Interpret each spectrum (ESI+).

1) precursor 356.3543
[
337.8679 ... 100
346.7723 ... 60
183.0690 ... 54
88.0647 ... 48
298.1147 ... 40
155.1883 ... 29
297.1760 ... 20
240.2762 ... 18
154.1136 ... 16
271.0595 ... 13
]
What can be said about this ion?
Best ion formula, uncertain: C22H46NO2+. Some main peaks are unassigned, so the spectrum may be mixed. Retention time: 26.2 min.

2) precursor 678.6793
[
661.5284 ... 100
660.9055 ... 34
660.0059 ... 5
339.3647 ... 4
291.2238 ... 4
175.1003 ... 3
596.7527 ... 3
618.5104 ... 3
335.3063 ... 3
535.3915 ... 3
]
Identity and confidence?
Best ion formula, uncertain: C44H88NO3+. A better scan would help confirm this. Some main peaks are unassigned, so the spectrum may be mixed. Retention time: 26.3 min.

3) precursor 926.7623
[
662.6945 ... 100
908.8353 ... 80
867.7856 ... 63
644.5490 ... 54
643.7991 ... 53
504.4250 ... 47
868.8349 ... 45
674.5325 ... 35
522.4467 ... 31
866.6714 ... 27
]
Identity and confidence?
Best ion formula, uncertain: C54H105NO8P+. This ion alone may not settle the call. Retention time: 25.9 min.

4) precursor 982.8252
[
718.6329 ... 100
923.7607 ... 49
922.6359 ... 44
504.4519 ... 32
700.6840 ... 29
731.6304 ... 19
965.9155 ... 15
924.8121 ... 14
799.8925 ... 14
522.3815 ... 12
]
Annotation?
The ion is C58H113NO8P+. This ion alone may not settle the call. Retention time: 27.2 min.

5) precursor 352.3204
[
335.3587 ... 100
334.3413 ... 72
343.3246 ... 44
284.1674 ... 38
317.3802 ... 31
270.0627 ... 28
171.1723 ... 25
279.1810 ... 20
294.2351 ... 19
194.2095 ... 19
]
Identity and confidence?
Best ion formula, uncertain: C20H43NNaO2+. This ion alone may not settle the call. Some main peaks are unassigned, so the spectrum may be mixed. Retention time: 26.3 min.

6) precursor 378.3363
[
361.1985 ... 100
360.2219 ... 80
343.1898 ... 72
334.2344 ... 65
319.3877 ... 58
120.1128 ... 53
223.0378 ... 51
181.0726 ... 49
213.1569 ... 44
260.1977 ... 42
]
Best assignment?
Best ion formula, uncertain: C22H45NNaO2+. This ion alone may not settle the call. Some main peaks are unassigned, so the spectrum may be mixed. Retention time: 26.2 min.

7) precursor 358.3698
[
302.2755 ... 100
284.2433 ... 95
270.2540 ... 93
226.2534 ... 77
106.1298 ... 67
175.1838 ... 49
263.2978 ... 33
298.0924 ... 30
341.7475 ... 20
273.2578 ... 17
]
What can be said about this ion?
The ion is C22H48NO2+. Retention time: 26.9 min.

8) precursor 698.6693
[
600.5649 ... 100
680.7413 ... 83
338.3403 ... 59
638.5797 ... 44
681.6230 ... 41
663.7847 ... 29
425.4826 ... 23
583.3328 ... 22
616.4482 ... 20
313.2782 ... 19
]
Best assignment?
Ion C43H88NO5+, likely [M+NH4]+ of C43H84O5; structure open. Retention time: 26.7 min.

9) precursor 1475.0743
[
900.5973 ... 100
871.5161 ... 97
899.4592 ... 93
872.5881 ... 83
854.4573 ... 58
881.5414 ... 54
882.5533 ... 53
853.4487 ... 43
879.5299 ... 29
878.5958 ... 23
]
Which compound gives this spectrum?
Best ion formula, uncertain: C81H154NO17P2+. A better scan would help confirm this. Some main peaks are unassigned, so the spectrum may be mixed. Retention time: 25.9 min.

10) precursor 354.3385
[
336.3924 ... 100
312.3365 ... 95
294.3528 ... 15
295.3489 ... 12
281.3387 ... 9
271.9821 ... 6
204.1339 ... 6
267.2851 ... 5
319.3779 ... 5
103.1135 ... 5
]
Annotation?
Best ion formula, uncertain: C22H44NO2+. Some main peaks are unassigned, so the spectrum may be mixed. Retention time: 26.5 min.

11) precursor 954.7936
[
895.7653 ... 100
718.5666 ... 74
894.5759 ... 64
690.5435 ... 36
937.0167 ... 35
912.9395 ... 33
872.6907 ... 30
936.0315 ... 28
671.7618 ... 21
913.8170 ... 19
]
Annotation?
Best ion formula, uncertain: C56H109NO8P+. This ion alone may not settle the call. Retention time: 26.7 min.

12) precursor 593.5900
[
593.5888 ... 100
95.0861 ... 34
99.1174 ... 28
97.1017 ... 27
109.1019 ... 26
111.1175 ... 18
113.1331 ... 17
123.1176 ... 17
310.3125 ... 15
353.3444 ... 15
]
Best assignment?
Best ion formula, uncertain: C39H77O3+. This ion alone may not settle the call. Confidence 0.69. Retention time: 26.0 min.
Peaks:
593.5888 precursor
353.3444 C23H45O2+
123.1176 C9H15+
113.1331 C8H17+
111.1175 C8H15+
109.1019 C8H13+
99.1174 C7H15+
97.1017 C7H13+
95.0861 C7H11+

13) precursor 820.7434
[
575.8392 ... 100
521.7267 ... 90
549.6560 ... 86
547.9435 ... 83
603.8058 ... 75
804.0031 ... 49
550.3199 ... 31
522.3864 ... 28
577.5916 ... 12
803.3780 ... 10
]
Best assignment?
Best ion formula, uncertain: C51H98NO6+. Some main peaks are unassigned, so the spectrum may be mixed. Retention time: 27.3 min.

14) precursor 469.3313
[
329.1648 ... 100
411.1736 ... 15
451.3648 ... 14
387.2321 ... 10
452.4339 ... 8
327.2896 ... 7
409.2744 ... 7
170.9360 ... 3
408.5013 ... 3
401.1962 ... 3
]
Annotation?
Best ion formula, uncertain: C26H41N6O2+. A better scan would help confirm this. Some main peaks are unassigned, so the spectrum may be mixed. Retention time: 25.9 min.

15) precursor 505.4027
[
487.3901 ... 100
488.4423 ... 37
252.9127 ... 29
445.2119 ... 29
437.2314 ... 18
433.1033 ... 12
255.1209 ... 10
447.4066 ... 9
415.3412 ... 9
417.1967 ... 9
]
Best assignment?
Best ion formula, uncertain: C30H53N2O4+. Retention time: 26.2 min.

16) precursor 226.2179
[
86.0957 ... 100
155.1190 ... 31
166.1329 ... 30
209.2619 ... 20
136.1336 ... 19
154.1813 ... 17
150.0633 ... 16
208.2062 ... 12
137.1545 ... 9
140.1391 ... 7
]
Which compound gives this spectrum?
Best ion formula, uncertain: C14H28NO+. A better scan would help confirm this. Some main peaks are unassigned, so the spectrum may be mixed. Retention time: 27.1 min.

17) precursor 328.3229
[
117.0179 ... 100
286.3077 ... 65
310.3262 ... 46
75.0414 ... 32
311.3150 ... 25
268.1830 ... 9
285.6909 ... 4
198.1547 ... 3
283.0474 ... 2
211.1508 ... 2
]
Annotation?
The ion is C20H42NO2+. A better scan would help confirm this. Some main peaks are unassigned, so the spectrum may be mixed. Retention time: 26.5 min.

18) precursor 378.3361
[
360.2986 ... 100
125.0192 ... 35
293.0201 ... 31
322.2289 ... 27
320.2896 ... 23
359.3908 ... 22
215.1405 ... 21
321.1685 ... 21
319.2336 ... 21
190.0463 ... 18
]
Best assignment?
Best ion formula, uncertain: C22H45NNaO2+. This ion alone may not settle the call. Some main peaks are unassigned, so the spectrum may be mixed. Retention time: 27.0 min.

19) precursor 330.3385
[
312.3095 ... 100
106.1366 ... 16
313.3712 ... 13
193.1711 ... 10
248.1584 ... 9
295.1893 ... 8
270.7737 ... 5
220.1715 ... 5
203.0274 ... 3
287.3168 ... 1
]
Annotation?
Best ion formula, uncertain: C20H44NO2+. Some main peaks are unassigned, so the spectrum may be mixed. Retention time: 27.3 min.

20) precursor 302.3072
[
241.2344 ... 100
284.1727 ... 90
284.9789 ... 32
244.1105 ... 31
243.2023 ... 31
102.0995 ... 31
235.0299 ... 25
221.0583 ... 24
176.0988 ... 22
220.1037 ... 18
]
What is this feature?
The ion is C18H40NO2+. Some main peaks are unassigned, so the spectrum may be mixed. Retention time: 26.5 min.

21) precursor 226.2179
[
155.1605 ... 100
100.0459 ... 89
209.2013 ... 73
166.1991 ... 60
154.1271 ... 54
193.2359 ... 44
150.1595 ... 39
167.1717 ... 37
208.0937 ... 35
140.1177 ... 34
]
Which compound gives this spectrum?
Best ion formula, uncertain: C14H28NO+. A better scan would help confirm this. Some main peaks are unassigned, so the spectrum may be mixed. Retention time: 26.4 min.

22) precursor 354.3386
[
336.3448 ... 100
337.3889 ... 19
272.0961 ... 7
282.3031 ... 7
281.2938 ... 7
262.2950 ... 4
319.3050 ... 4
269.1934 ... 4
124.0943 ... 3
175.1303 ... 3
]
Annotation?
Best ion formula, uncertain: C22H44NO2+. A better scan would help confirm this. Some main peaks are unassigned, so the spectrum may be mixed. Retention time: 27.0 min.

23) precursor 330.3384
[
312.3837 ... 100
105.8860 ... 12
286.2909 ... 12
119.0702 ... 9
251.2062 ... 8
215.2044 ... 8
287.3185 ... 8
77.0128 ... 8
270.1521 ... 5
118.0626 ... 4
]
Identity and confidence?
Best ion formula, uncertain: C20H44NO2+. Some main peaks are unassigned, so the spectrum may be mixed. Retention time: 26.2 min.

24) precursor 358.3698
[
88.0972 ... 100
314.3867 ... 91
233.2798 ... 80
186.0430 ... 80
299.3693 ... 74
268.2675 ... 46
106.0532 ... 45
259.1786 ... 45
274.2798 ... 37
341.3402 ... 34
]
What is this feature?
Best ion formula, uncertain: C22H48NO2+. Retention time: 26.4 min.

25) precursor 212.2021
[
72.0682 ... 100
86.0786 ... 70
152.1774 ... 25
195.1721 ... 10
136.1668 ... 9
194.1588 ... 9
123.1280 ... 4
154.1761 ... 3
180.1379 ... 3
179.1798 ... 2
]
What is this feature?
Best ion formula, uncertain: C13H26NO+. Some main peaks are unassigned, so the spectrum may be mixed. Retention time: 26.9 min.

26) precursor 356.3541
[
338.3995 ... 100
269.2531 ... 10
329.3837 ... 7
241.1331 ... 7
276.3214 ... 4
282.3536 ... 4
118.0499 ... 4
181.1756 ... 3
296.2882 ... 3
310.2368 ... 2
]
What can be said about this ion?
Best ion formula, uncertain: C22H46NO2+. Some main peaks are unassigned, so the spectrum may be mixed. Retention time: 26.9 min.

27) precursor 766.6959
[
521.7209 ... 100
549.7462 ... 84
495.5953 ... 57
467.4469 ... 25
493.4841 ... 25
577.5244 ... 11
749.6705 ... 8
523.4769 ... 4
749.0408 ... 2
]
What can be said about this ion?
Best ion formula, uncertain: C47H92NO6+. Some main peaks are unassigned, so the spectrum may be mixed. Retention time: 26.7 min.

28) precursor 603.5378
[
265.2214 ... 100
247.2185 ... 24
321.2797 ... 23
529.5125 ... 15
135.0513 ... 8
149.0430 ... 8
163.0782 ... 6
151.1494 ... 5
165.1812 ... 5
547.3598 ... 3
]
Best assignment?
Best ion formula, uncertain: C39H71O4+. A better scan would help confirm this. Some main peaks are unassigned, so the spectrum may be mixed. Retention time: 25.9 min.

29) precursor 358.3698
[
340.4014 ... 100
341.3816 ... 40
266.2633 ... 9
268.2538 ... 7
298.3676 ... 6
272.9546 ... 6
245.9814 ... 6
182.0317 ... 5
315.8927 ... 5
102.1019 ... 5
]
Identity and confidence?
Best ion formula, uncertain: C22H48NO2+. Retention time: 26.0 min.

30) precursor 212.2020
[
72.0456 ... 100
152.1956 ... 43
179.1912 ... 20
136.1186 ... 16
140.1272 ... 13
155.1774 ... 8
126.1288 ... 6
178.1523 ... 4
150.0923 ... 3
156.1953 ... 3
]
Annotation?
Ion C13H26NO+, likely [M+H]+ of C13H25NO; structure open. Confidence 0.87. Retention time: 26.2 min.
Possible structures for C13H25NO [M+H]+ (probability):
N-Ethyl-4-menthane-3-carboxamide, CCNC(=O)C1CC(C)CCC1C(C)C: 13%
other: 87%
Peaks:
126.1288 C8H16N+ (C5H10O lost)
72.0456 C3H6NO+

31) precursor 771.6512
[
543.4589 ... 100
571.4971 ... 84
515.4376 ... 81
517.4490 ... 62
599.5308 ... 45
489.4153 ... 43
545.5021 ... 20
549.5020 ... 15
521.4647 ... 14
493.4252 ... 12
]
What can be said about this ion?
Best ion formula, uncertain: C47H88NaO6+. This ion alone may not settle the call. Retention time: 26.8 min.

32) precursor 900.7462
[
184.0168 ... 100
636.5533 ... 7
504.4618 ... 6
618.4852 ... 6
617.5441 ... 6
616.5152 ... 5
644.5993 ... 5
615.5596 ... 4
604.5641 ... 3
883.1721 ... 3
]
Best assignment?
Best ion formula, uncertain: C52H103NO8P+. A better scan would help confirm this. Confidence 0.70. Retention time: 26.1 min.
Peaks:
636.5533 C39H75NO3P+
184.0168 C7H7NO3P+

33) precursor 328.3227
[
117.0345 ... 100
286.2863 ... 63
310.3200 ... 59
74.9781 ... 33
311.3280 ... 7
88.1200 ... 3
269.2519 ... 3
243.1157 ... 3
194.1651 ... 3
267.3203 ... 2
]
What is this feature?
The ion is C20H42NO2+. A better scan would help confirm this. Retention time: 27.0 min.

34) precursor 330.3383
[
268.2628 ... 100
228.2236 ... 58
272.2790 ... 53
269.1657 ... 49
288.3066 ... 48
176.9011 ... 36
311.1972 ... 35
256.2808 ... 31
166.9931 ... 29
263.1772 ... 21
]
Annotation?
Ion C20H44NO2+, likely [M+NH4]+ of C20H40O2; structure open. Some main peaks are unassigned, so the spectrum may be mixed. Retention time: 26.7 min.

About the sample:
Organism or sample type: Homo sapiens
Acquired on: LTQ Orbitrap Velos
Run details: material: cells; time: 48 h; strain: HEK293T; treatment: viral protein E plasmid
Title: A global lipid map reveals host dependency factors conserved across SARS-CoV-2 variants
